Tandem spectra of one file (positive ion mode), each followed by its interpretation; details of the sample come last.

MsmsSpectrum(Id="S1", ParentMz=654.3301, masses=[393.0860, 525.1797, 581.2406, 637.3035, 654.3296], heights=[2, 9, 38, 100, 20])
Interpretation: Best ion formula, uncertain: C33H54NO8P2+. It comes off at 2.6 min.
Candidates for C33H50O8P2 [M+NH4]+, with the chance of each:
  CC(C)(C)c1ccc(OP2(=O)OCC3(CO2)COP(=O)(Oc2ccc(C(C)(C)C)cc2C(C)(C)C)OC3)c(C(C)(C)C)c1: 0.38
  none of these: 0.62
Annotated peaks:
  525.1797 C25H35O8P2+
  581.2406 C29H43O8P2+ (C4H11N lost)
  637.3035 C33H51O8P2+ (NH3 lost)
  654.3296 C33H54NO8P2+ precursor

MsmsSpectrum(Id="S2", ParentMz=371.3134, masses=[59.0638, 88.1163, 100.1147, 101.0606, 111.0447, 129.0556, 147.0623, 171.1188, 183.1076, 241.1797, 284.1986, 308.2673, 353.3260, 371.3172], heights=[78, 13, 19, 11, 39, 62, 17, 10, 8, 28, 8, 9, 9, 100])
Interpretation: [M+H]+ of C22H42O4; best candidate, uncertain: Di(2-ethylhexyl) adipate, CCCCC(CC)COC(=O)CCCCC(=O)OCC(CC)CCCC. It comes off at 3.5 min.

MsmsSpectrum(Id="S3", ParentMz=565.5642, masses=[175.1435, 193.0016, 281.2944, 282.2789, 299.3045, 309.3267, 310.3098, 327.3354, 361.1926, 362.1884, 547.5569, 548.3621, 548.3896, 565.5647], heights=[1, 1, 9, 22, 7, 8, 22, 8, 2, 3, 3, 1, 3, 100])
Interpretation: [M+H]+ of C36H72N2O2; probably N-[2-(hexadecanoylamino)ethyl]octadecanamide, CCCCCCCCCCCCCCCCCC(=O)NCCNC(=O)CCCCCCCCCCCCCCC or a near isomer. It comes off at 7.7 min.
Candidates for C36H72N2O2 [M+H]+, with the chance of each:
  N-[2-(hexadecanoylamino)ethyl]octadecanamide, CCCCCCCCCCCCCCCCCC(=O)NCCNC(=O)CCCCCCCCCCCCCCC: 0.72
  none of these: 0.28
Annotated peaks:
  281.2944 C18H37N2+
  282.2789 C18H36NO+
  299.3045 C18H39N2O+
  309.3267 C20H41N2+
  310.3098 C20H40NO+
  327.3354 C20H43N2O+
  547.5569 C36H71N2O+ (H2O lost)
  565.5647 C36H73N2O2+ precursor

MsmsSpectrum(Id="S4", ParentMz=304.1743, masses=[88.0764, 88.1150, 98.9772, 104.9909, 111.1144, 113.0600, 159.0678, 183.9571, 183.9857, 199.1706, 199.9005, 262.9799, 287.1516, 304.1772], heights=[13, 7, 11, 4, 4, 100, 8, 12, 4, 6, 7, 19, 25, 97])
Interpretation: [M+NH4]+ of C14H22O6; a weak lead is C=C(C)C(=O)OCCOCCOCCOC(=O)C(=C)C or something close to it. It comes off at 5.2 min.
Candidates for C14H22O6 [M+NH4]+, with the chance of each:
  C=C(C)C(=O)OCCOCCOCCOC(=O)C(=C)C: 0.42
  none of these: 0.58
Annotated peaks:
  113.0600 C6H9O2+
  199.1706 C12H23O2+
  304.1772 C14H26NO6+ precursor

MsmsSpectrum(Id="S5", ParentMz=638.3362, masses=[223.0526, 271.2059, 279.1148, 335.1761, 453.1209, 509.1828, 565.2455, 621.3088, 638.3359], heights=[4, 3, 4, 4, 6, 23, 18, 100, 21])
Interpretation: Best ion formula, uncertain: C33H54NO7P2+. It comes off at 4.7 min.
Candidates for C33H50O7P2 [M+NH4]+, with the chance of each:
  CC(C)(C)c1ccc(OP2OCC3(CO2)COP(=O)(Oc2ccc(C(C)(C)C)cc2C(C)(C)C)OC3)c(C(C)(C)C)c1: 0.39
  none of these: 0.61
Annotated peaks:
  453.1209 C21H27O7P2+
  509.1828 C25H35O7P2+
  565.2455 C29H43O7P2+ (C4H11N lost)
  621.3088 C33H51O7P2+ (NH3 lost)
  638.3359 C33H54NO7P2+ precursor

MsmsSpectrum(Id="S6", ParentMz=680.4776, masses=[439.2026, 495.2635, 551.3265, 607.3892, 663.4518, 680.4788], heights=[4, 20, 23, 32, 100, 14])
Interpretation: [M+NH4]+ of C42H63O4P, probably Tris(2,4-di-tert-butylphenyl)phosphate, CC(C)(C)c1ccc(OP(=O)(Oc2ccc(C(C)(C)C)cc2C(C)(C)C)Oc2ccc(C(C)(C)C)cc2C(C)(C)C)c(C(C)(C)C)c1. Likely class: Organic phosphoric acids and derivatives. It comes off at 7.5 min.
Candidates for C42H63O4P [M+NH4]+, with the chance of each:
  Tris(2,4-di-tert-butylphenyl)phosphate, CC(C)(C)c1ccc(OP(=O)(Oc2ccc(C(C)(C)C)cc2C(C)(C)C)Oc2ccc(C(C)(C)C)cc2C(C)(C)C)c(C(C)(C)C)c1: 0.73
  tris(3,5-ditert-butylphenyl) phosphate, CC(C)(C)c1cc(OP(=O)(Oc2cc(C(C)(C)C)cc(C(C)(C)C)c2)Oc2cc(C(C)(C)C)cc(C(C)(C)C)c2)cc(C(C)(C)C)c1: 0.04
  none of these: 0.23
Annotated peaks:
  495.2635 C30H40O4P+
  551.3265 C34H48O4P+
  607.3892 C38H56O4P+ (C4H11N lost)
  663.4518 C42H64O4P+ (NH3 lost)
  680.4788 C42H67NO4P+ precursor

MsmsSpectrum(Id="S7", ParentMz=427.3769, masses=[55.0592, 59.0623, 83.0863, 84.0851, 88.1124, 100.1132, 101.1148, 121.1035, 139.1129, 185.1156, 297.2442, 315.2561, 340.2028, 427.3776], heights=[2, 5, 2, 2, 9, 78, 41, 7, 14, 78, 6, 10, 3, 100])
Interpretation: Best ion formula, uncertain: C26H51O4+. This scan alone may not settle the call. It comes off at 5.6 min.

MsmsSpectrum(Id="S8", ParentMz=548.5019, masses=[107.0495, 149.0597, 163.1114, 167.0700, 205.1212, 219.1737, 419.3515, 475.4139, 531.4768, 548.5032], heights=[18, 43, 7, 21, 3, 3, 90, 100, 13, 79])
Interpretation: [M+NH4]+ of C35H62O3; probably Irganox 1076, CCCCCCCCCCCCCCCCCCOC(=O)CCc1cc(C(C)(C)C)c(O)c(C(C)(C)C)c1 or a near isomer. Likely class: Fatty Acyls. It comes off at 8.1 min.
Candidates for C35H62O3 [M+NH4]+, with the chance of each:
  Irganox 1076, CCCCCCCCCCCCCCCCCCOC(=O)CCc1cc(C(C)(C)C)c(O)c(C(C)(C)C)c1: 0.39
  octadecyl 3-(2,3-ditert-butyl-4-hydroxyphenyl)propanoate, CCCCCCCCCCCCCCCCCCOC(=O)CCc1ccc(O)c(C(C)(C)C)c1C(C)(C)C: 0.03
  none of these: 0.58
Annotated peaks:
  107.0495 C7H7O+
  149.0597 C9H9O2+
  163.1114 C11H15O+
  167.0700 C9H11O3+
  419.3515 C27H47O3+
  475.4139 C31H55O3+ (C4H11N lost)
  531.4768 C35H63O3+ (NH3 lost)
  548.5032 C35H66NO3+ precursor

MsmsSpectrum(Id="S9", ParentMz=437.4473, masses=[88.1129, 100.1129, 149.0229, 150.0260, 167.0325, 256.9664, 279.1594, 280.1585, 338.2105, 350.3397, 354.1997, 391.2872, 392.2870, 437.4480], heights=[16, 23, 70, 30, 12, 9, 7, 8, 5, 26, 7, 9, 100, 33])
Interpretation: Best ion formula, uncertain: C28H57N2O+. This scan alone may not settle the call. It comes off at 4.5 min.

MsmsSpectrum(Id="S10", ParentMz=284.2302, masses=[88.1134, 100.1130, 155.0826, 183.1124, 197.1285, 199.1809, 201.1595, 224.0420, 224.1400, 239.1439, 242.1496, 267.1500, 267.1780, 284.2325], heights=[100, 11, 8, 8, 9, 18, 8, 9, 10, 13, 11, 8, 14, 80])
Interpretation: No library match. Formula: undetermined. Fragments with one fitting formula: 100.1130 C6H14N+, 88.1134 C5H14N+. It comes off at 10.9 min.

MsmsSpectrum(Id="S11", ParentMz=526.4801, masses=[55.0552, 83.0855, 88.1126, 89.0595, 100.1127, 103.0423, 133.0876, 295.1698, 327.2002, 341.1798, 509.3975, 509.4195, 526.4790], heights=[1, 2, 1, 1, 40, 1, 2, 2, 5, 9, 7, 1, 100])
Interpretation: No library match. Tentative formulas, best first: C32H64NO4+, score 0.32. Fragments with one fitting formula: 100.1127 C6H14N+. It comes off at 5.6 min.

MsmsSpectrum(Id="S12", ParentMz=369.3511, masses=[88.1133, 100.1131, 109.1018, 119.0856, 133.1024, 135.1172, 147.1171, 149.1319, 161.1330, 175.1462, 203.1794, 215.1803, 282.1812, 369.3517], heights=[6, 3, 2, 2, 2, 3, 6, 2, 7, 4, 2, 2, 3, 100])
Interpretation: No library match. Formula: undetermined. Fragments with one fitting formula: 161.1330 C12H17+, 147.1171 C11H15+, 135.1172 C10H15+, 133.1024 C10H13+, 119.0856 C9H11+, 109.1018 C8H13+, 100.1131 C6H14N+, 88.1133 C5H14N+. It comes off at 11.0 min.

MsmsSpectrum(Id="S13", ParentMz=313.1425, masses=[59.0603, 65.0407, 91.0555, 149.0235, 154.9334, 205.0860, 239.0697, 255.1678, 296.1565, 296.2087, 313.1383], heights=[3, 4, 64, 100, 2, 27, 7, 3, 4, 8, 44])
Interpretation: [M+H]+ of C19H20O4; probably Benzyl butyl phthalate, CCCCOC(=O)c1ccccc1C(=O)OCc1ccccc1 or a near isomer. It comes off at 0.1 min.
Candidates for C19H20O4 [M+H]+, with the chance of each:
  Benzyl butyl phthalate, CCCCOC(=O)c1ccccc1C(=O)OCc1ccccc1: 0.45
  none of these: 0.55
Annotated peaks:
  91.0555 C7H7+
  149.0235 C8H5O3+
  205.0860 C12H13O3+
  239.0697 C15H11O3+ (C4H10O lost)

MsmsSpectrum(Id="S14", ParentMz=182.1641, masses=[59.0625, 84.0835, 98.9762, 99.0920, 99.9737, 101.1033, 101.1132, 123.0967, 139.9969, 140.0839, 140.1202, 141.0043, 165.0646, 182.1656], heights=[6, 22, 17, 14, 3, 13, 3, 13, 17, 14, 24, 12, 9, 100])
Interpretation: The ion is C10H20N3+. This scan alone may not settle the call. It comes off at 0.2 min.

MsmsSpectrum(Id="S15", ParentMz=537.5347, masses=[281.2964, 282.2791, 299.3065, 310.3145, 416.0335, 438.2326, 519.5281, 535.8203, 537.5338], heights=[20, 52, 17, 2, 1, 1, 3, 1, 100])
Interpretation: [M+H]+ of C34H68N2O2; probably N-[2-(hexadecanoylamino)ethyl]hexadecanamide, CCCCCCCCCCCCCCCC(=O)NCCNC(=O)CCCCCCCCCCCCCCC or a near isomer. It comes off at 7.1 min.
Candidates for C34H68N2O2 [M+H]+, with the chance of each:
  N-[2-(hexadecanoylamino)ethyl]hexadecanamide, CCCCCCCCCCCCCCCC(=O)NCCNC(=O)CCCCCCCCCCCCCCC: 0.72
  2-hexyl-N-[2-(2-hexyldecanoylamino)ethyl]decanamide, CCCCCCCCC(CCCCCC)C(=O)NCCNC(=O)C(CCCCCC)CCCCCCCC: 0.04
  none of these: 0.24
Annotated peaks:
  281.2964 C18H37N2+
  282.2791 C18H36NO+
  299.3065 C18H39N2O+
  519.5281 C34H67N2O+ (H2O lost)
  537.5338 C34H69N2O2+ precursor

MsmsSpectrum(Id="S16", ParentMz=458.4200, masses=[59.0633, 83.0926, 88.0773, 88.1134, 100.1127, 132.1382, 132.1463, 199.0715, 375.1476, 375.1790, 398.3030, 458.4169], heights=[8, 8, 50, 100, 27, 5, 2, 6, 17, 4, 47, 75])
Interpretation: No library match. Formula: undetermined. Fragments with one fitting formula: 100.1127 C6H14N+, 88.1134 C5H14N+. It comes off at 3.5 min.

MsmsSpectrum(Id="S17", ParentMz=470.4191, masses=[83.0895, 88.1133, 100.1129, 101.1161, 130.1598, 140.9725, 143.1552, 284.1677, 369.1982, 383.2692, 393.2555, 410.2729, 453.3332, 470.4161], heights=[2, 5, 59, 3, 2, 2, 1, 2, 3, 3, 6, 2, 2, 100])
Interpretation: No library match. Tentative formulas, best first: C28H56NO4+, score 0.54. If C28H56NO4+: fragments: 100.1129 C6H14N+, 88.1133 C5H14N+. It comes off at 3.5 min.

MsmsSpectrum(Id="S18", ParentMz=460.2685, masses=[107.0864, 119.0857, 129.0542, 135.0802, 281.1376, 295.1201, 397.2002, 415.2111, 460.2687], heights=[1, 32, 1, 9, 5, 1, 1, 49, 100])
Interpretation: Best ion formula, uncertain: C26H38NO6+. It comes off at 0.7 min.
Annotated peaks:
  119.0857 C9H11+
  135.0802 C9H11O+
  281.1376 C15H21O5+
  415.2111 C24H31O6+ (C2H7N lost)
  460.2687 C26H38NO6+ precursor

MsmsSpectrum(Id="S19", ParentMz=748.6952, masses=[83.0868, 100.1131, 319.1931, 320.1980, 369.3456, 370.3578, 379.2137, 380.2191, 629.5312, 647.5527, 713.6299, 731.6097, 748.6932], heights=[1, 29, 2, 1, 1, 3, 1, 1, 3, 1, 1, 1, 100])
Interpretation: Best ion formula, uncertain: C51H90NO2+. It comes off at 10.7 min.
Annotated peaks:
  83.0868 C6H11+
  370.3578 C27H46+•
  748.6932 C51H90NO2+ precursor

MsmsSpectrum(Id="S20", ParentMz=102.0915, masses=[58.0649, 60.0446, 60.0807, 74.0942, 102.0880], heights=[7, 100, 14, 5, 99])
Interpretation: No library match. Tentative formulas, best first: C5H12NO+, score 0.48. Mass differences fit C2H2O to 60.0807, C3H6 to 60.0446. Fragments with one fitting formula: 60.0807 C3H10N+, 60.0446 C2H6NO+, 58.0649 C3H8N+. It comes off at 0.1 min.

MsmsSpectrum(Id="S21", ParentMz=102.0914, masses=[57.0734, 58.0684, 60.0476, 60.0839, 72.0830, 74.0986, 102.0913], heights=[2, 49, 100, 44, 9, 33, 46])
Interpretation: Best ion formula, uncertain: C5H12NO+. It comes off at 8.5 min.

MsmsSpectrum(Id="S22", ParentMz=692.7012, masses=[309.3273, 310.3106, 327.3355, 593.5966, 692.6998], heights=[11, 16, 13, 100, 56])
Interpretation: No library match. Tentative formulas, best first: C44H90N3O2+, score 0.11. It comes off at 8.2 min.

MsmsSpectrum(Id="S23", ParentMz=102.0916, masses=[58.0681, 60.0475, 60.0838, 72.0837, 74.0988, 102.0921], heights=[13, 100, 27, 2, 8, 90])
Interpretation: Best ion formula, uncertain: C5H12NO+. It comes off at 4.9 min.

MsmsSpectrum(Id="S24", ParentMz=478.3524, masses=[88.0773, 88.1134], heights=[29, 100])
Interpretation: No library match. Tentative formulas, best first: C28H48NO5+, score 0.34. Fragments with one fitting formula: 88.1134 C5H14N+. It comes off at 3.3 min.

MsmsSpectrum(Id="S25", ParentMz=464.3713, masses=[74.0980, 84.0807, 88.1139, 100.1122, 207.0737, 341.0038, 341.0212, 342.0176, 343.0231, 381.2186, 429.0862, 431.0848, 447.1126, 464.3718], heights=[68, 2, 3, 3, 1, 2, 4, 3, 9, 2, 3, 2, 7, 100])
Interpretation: Best ion formula, uncertain: C28H50NO4+. This scan alone may not settle the call. It comes off at 3.7 min.

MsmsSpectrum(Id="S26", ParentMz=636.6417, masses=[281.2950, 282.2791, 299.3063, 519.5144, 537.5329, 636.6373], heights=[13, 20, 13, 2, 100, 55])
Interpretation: Likely inorganic or metal-containing ion. This scan alone may not settle the call. It comes off at 7.1 min.

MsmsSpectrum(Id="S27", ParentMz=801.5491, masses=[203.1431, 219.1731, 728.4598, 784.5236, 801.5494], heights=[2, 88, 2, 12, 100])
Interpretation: [M+NH4]+ of C48H69N3O6; best candidate, uncertain: Irganox 3114, CC(C)(C)c1cc(Cn2c(=O)n(Cc3cc(C(C)(C)C)c(O)c(C(C)(C)C)c3)c(=O)n(Cc3cc(C(C)(C)C)c(O)c(C(C)(C)C)c3)c2=O)cc(C(C)(C)C)c1O. It comes off at 5.6 min.
Candidates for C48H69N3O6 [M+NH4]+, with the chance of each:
  Irganox 3114, CC(C)(C)c1cc(Cn2c(=O)n(Cc3cc(C(C)(C)C)c(O)c(C(C)(C)C)c3)c(=O)n(Cc3cc(C(C)(C)C)c(O)c(C(C)(C)C)c3)c2=O)cc(C(C)(C)C)c1O: 0.65
  none of these: 0.35
Annotated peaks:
  784.5236 C48H70N3O6+ (NH3 lost)
  801.5494 C48H73N4O6+ precursor

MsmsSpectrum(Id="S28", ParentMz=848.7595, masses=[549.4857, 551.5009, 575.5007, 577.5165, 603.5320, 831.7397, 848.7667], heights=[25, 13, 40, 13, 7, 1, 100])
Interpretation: Best ion formula, uncertain: C53H100NO6+. What was isolated is the M+2 isotope of that ion. It comes off at 10.3 min.

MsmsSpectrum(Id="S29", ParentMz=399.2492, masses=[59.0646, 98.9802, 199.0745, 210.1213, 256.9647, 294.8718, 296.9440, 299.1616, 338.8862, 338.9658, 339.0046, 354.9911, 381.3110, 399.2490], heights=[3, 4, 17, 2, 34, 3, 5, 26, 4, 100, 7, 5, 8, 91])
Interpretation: Best ion formula, uncertain: C18H40O7P+. It comes off at 0.2 min.

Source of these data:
Organism: Homo sapiens
Run details: clinical group: healthy control; treatment: rest; material: plasma; method: reversed-phase LC-MS, positive mode, QTOF
Project: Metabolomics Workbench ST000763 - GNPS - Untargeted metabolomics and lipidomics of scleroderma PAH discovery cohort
